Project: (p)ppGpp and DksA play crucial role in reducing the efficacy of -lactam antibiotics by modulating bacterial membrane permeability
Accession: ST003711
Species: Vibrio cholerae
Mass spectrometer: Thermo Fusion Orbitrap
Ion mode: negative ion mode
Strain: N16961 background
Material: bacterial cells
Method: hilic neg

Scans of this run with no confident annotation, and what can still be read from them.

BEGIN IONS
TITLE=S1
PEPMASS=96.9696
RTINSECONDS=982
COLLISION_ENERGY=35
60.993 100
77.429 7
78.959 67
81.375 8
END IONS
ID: The ion is CH2ClO3-. A better scan would help confirm this. (p = 0.90).
Fragment ions: 60.993 CHO3- (HCl lost); 78.959 CClO2- (H2O lost)
Chance of each structure: chloromethanetriol, OC(O)(O)Cl as [M-H]- 0.21; Carbonic acid, O=C(O)O as [M+Cl]- 0.09; not listed 0.70

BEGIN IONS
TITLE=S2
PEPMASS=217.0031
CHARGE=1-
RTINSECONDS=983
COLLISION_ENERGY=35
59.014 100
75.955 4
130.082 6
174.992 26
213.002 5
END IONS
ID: Losses from the precursor: C2H2O to 174.992. Tentative formulas, best first: C4H11O6P2-, score 0.13. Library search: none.

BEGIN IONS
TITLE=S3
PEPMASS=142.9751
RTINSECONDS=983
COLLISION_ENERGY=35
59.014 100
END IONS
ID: Tentative composition C2H4ClO5-. Another ion of the same compound would help confirm this. (p = 0.71) The spectrum may be mixed.

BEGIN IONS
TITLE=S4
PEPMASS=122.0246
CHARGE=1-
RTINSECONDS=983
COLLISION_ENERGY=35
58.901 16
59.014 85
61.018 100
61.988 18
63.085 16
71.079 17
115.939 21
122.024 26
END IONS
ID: The ion is C6H4NO2-. A better scan would help confirm this.

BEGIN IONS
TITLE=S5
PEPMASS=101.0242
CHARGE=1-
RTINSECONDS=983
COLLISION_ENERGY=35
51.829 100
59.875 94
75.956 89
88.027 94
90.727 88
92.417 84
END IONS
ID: Tentative composition C4H5O3-. A better scan would help confirm this. Some main peaks are unassigned, so the spectrum may be mixed.

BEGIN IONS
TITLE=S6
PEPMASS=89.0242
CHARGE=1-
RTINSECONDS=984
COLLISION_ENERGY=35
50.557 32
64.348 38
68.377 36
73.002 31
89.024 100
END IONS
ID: The ion is C3H5O3-. May be an in-source fragment. Some main peaks are unassigned, so the spectrum may be mixed.

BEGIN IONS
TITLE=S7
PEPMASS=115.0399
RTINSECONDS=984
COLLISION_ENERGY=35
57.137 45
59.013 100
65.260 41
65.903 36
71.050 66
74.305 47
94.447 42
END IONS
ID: The ion is C5H7O3-. Some main peaks are unassigned, so the spectrum may be mixed.

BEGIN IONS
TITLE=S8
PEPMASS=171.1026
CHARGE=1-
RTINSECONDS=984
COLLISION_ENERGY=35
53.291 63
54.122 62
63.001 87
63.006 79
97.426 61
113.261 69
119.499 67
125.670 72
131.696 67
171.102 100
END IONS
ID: Tentative composition C9H15O3-. A better scan would help confirm this. Some main peaks are unassigned, so the spectrum may be mixed.
